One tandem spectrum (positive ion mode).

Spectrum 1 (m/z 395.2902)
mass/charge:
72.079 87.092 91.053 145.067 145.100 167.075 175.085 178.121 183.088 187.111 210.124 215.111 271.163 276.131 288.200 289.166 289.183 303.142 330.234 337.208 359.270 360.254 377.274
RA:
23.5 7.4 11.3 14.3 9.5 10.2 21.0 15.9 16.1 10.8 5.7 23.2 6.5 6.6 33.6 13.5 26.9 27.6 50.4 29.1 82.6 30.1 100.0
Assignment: Tentative composition C22H39N2O4+. Another ion of the same compound would help confirm this. RT = 17.8 min

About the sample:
Source given for the study: vinegar
Acquired on: Agilent 5977B,  TripleTOF5600
Material: commercial vinegar
Title: Comprehensive Metabolomic Comparison of Five Cereal Vinegars Using Non-Targeted and Chemical Isotope Labeling LC-MS Analysis
